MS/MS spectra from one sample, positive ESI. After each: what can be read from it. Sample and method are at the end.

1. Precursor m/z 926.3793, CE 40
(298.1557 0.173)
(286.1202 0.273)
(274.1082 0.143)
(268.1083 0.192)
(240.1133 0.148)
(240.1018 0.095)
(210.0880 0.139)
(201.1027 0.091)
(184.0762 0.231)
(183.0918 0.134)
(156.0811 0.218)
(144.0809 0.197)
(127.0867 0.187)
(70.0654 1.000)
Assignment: Fragments with one fitting formula: 156.0811 C11H10N+, 144.0809 C10H10N+, 127.0867 C6H11N2O+, 70.0654 C4H8N+. Often a marker: 70.0654 (proline immonium); isomers are possible. No formula scored well. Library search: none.

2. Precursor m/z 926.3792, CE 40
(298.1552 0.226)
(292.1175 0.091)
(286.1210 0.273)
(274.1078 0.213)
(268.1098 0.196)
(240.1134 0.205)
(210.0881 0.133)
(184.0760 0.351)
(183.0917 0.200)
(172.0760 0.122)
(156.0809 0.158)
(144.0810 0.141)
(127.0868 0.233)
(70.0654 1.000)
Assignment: Fragments with one fitting formula: 156.0809 C11H10N+, 144.0810 C10H10N+, 127.0868 C6H11N2O+, 70.0654 C4H8N+. Often a marker: 70.0654 (proline immonium); isomers are possible. No formula scored well. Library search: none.

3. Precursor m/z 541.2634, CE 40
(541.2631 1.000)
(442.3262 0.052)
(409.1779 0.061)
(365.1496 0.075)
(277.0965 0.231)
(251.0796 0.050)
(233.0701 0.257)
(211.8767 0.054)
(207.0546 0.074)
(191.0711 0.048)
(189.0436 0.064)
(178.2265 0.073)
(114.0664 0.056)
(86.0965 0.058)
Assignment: Fragments with one fitting formula: 114.0664 C4H8N3O+, 86.0965 C5H12N+. Often a marker: 86.0965 (leucine or isoleucine immonium); isomers are possible. No formula scored well. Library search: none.

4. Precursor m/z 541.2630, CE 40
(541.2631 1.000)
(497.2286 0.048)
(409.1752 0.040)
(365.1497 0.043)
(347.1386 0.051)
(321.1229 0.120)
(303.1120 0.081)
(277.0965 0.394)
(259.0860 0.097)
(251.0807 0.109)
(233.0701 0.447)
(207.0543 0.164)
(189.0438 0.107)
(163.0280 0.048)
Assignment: Composition C22H46KO12+; not identified further. Another ion of the same compound would help confirm this.

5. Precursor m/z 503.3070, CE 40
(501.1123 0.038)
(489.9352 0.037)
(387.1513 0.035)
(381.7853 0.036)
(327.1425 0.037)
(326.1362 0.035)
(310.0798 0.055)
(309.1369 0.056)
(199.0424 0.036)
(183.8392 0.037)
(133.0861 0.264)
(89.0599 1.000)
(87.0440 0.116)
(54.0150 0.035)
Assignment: [M+H]+ of C22H46O12, probably undecaethylene glycol, OCCOCCOCCOCCOCCOCCOCCOCCOCCOCCOCCO. A better scan would help confirm this.
Fragment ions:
m/z 87.0440 C4H7O2+
m/z 89.0599 C4H9O2+
m/z 133.0861 C6H13O3+
Candidates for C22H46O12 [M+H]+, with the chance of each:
undecaethylene glycol, OCCOCCOCCOCCOCCOCCOCCOCCOCCOCCOCCO 79%
none of these 21%

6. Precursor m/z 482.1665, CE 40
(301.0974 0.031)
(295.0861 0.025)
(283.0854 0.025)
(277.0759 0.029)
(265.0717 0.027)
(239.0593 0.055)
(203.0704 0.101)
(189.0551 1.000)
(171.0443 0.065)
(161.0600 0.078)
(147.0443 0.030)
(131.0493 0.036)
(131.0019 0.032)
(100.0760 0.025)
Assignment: Composition C22H28NO11+; not identified further. A better scan would help confirm this.
Fragment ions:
m/z 161.0600 C10H9O2+
m/z 171.0443 C11H7O2+
m/z 189.0551 C11H9O3+
m/z 203.0704 C12H11O3+

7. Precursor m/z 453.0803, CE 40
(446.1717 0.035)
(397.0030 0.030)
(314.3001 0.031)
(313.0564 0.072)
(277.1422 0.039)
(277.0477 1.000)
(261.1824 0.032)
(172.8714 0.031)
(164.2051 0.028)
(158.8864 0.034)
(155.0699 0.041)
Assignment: Ion C21H18NaO10+, likely [M+Na]+ of C21H18O10; structure open. A better scan would help confirm this.
Fragment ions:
m/z 155.0699 C8H11O3+
m/z 277.0477 C15H10NaO4+
m/z 313.0564 C13H13O9+

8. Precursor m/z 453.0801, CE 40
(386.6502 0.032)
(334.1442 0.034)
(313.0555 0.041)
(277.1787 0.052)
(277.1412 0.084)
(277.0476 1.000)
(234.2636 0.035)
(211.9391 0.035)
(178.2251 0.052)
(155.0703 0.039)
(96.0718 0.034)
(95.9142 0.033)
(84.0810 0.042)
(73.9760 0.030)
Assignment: Ion C21H18NaO10+, likely [M+Na]+ of C21H18O10; structure open. A better scan would help confirm this.
Fragment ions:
m/z 277.0476 C15H10NaO4+
m/z 313.0555 C13H13O9+

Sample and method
Study organism: Homo sapiens
Data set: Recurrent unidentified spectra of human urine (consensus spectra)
